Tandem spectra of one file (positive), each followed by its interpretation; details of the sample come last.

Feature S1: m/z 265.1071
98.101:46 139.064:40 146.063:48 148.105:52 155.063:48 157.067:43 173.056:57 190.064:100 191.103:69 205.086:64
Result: Tentative composition C14H17O5+. Some main peaks are unassigned, so the spectrum may be mixed. RT = 226 s

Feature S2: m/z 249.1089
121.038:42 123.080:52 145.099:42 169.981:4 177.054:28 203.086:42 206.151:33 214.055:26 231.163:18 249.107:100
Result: Composition C12H18NaO4+; not identified further. This ion alone may not settle the call. RT = 229 s

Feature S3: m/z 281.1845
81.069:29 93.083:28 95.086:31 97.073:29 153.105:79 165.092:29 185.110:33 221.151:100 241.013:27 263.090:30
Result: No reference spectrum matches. Formula: undetermined. By mass alone: 95.086 C7H11+. RT = 232 s

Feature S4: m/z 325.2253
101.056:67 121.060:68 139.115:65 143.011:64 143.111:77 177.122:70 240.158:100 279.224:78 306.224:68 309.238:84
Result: Tentative composition C21H29N2O+. This scan alone may not settle the call. Some main peaks are unassigned, so the spectrum may be mixed. RT = 232 s

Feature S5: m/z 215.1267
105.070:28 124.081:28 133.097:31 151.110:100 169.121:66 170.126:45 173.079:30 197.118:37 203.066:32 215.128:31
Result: Tentative composition C11H19O4+. Some main peaks are unassigned, so the spectrum may be mixed. RT = 234 s

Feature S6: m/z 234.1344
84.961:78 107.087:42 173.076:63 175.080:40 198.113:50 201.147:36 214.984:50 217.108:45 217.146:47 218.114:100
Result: Composition C10H20NO5+; not identified further. This scan alone may not settle the call. RT = 237 s

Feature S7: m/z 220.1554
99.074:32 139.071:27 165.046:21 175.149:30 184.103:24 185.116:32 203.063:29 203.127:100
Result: Tentative composition C10H22NO4+. RT = 242 s

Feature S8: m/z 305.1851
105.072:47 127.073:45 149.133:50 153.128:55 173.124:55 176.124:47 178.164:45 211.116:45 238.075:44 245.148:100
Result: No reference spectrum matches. Formula: undetermined. By mass alone: 153.128 C10H17O+, 149.133 C11H17+. RT = 246 s

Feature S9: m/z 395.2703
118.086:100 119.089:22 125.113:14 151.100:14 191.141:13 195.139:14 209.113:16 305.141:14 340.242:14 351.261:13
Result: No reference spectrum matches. Formula candidates: C25H35N2O2+ 0.16. By mass alone: 118.086 C5H12NO2+. RT = 250 s

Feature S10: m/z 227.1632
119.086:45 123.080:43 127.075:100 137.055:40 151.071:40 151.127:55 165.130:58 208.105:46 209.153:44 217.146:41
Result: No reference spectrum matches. Formula: undetermined. Precursor loses H2O to 209.153. RT = 261 s

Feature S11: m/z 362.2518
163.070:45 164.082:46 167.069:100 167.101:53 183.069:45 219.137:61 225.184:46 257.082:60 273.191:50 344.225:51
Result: Tentative composition C18H36NO6+. This ion alone may not settle the call. Some main peaks are unassigned, so the spectrum may be mixed. RT = 263 s

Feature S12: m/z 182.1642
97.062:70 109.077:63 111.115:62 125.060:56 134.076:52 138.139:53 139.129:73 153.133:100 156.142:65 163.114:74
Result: Tentative composition C10H20N3+. This scan alone may not settle the call. Some main peaks are unassigned, so the spectrum may be mixed. RT = 264 s

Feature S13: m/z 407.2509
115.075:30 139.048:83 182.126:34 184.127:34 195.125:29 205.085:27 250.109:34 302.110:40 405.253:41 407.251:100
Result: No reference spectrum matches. Formula: undetermined. RT = 289 s

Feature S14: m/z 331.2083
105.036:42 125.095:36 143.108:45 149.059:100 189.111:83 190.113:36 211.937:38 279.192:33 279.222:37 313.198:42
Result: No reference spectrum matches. Formula: undetermined. Precursor loses H2O to 313.198. RT = 291 s

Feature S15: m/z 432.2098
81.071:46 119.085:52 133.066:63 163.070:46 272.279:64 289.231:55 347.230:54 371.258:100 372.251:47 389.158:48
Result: Tentative composition C24H31O7+. The selected precursor is its M+1 isotope peak. RT = 308 s

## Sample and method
Sample origin: Homo sapiens
MS platform: maXis
Study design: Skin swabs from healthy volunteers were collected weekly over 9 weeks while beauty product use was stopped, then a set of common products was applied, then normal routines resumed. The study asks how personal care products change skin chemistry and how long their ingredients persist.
Sample metadata: clinical group: healthy; treatment: personal products resumed; material: skin swab, Arm; time: week 9; method: C18 positive ESI, maXis Q-TOF
Project: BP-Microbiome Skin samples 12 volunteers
